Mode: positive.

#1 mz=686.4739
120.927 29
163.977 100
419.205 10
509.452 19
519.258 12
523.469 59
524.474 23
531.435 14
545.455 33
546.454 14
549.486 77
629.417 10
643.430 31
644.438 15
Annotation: Ion formula probably C35H70NNaO8P+. Estimated probability 0.59. It comes off at 384 s.
Fragment ions: m/z 643.430 C33H65NaO8P+ loss of C2H5N | m/z 629.417 C32H63NaO8P+ loss of C3H7N | m/z 549.486 C33H66NaO4+ | m/z 545.455 C33H62NaO4+

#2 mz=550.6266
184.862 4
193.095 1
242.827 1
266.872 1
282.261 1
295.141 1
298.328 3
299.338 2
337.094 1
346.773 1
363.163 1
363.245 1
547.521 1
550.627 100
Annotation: Reads as inorganic or metal-containing ion. A better scan would help confirm this. Estimated probability 0.74. It comes off at 417 s.

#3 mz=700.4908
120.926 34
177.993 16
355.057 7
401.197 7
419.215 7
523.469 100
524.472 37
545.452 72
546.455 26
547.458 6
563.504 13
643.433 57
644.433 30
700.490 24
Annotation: Ion C36H72NNaO8P+, likely [M+Na]+ of C36H72NO8P; structure open. Likely class: Glycerophospholipids. Estimated probability 0.90. It comes off at 409 s.
Chance of each structure for C36H72NO8P [M+Na]+: CCCCCCCCCCCCCCC(=O)OCC(COP(=O)(O)OCCNC)OC(=O)CCCCCCCCCCCCCC: 0.30 | CCCCCCCCCCCCCCCC(=O)OC(COC(=O)CCCCCCCCCCCCC)COP(=O)(O)OCCNC: 0.06 | CCCCCCCCCCCCCCCC(=O)OCC(COP(=O)(O)OCCNC)OC(=O)CCCCCCCCCCCCC: 0.06 | CCCCCCCCCCCCCCC(=O)OCC(COP(=O)(O)OCCCN)OC(=O)CCCCCCCCCCCCCC: 0.03 | none of these: 0.55
Fragment ions: m/z 700.490 C36H72NNaO8P+ precursor | m/z 643.433 C33H65NaO8P+ loss of C3H7N | m/z 419.215 C18H37NaO7P+

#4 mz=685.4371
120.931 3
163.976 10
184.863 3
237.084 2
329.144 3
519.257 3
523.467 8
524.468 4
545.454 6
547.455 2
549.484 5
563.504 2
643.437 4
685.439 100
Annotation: Ion formula probably C42H63NaO4P+. This ion alone may not settle the call. It comes off at 404 s.

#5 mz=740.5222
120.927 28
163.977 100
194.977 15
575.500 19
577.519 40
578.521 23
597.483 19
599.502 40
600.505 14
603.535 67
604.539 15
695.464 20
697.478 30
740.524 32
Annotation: The ion is C39H76NNaO8P+. Likely class: Glycerophospholipids. This ion alone may not settle the call. Estimated probability 0.95. It comes off at 391 s.
Fragment ions: m/z 740.524 C39H76NNaO8P+ precursor | m/z 697.478 C37H71NaO8P+ loss of C2H5N | m/z 695.464 C37H69NaO8P+ loss of C2H7N | m/z 599.502 C37H68NaO4+

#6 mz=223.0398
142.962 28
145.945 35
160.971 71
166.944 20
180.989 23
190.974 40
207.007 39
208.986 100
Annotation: Reads as inorganic or metal-containing ion. Estimated probability 0.80. It comes off at 244 s.

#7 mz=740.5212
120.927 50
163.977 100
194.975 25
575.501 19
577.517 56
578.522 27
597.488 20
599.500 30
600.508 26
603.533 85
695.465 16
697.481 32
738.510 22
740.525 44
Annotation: Ion formula probably C39H76NNaO8P+. Estimated probability 0.80. It comes off at 349 s.
Fragment ions: m/z 740.525 C39H76NNaO8P+ precursor | m/z 697.481 C37H71NaO8P+ loss of C2H5N | m/z 695.465 C37H69NaO8P+ loss of C2H7N | m/z 603.533 C37H72NaO4+ | m/z 599.500 C37H68NaO4+

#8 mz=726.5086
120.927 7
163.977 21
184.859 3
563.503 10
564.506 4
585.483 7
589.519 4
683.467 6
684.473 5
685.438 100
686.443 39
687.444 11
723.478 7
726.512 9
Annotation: Ion formula probably C38H74NNaO8P+. Much of the strong signal is not assigned to this ion. It comes off at 419 s.

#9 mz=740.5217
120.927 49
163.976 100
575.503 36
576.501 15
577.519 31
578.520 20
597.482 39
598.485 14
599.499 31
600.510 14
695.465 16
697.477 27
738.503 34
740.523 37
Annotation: Ion formula probably C39H76NNaO8P+. Likely class: Glycerophospholipids. Estimated probability 0.80. It comes off at 427 s.
Fragment ions: m/z 740.523 C39H76NNaO8P+ precursor | m/z 697.477 C37H71NaO8P+ loss of C2H5N | m/z 695.465 C37H69NaO8P+ loss of C2H7N | m/z 599.499 C37H68NaO4+ | m/z 576.501 C36H66NO4+

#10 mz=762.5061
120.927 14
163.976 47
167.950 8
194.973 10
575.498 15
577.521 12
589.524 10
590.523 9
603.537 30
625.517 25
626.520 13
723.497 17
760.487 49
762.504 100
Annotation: Ion formula probably C41H74NNaO8P+. It comes off at 371 s.

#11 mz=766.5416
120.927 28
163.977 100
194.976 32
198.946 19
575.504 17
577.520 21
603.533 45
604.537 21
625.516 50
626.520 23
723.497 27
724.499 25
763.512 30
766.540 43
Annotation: Ion C41H78NNaO8P+, likely [M+Na]+ of C41H78NO8P; structure open. It comes off at 388 s.

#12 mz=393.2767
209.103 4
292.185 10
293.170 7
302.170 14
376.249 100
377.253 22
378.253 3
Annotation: Tentative formulas, best first: C22H37N2O4+ (score 0.81, explains 66%). The first would be C22H36N2O4 as [M+H]+. Mass differences fit NH3 to 376.249. It comes off at 266 s.

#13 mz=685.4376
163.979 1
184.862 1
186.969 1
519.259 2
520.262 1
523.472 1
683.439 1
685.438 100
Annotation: Ion formula probably C42H63NaO4P+. This ion alone may not settle the call. It comes off at 439 s.

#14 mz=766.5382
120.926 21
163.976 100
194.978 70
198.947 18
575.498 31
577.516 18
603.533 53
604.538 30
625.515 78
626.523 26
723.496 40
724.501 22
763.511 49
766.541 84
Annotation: Ion C41H78NNaO8P+, likely [M+Na]+ of C41H78NO8P; structure open. Estimated probability 0.73. It comes off at 355 s.
Fragment ions: m/z 766.541 C41H78NNaO8P+ precursor | m/z 723.496 C39H73NaO8P+ loss of C2H5N | m/z 625.515 C39H70NaO4+

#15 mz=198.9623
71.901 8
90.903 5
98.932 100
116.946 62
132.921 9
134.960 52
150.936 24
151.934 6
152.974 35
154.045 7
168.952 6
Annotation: Reads as inorganic or metal-containing ion. Estimated probability 0.80. It comes off at 291 s.

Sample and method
MS platform: impact HD
Run type: blank
Data set: Untargeted LC-MS/MS bacterial exometabolome
Accession: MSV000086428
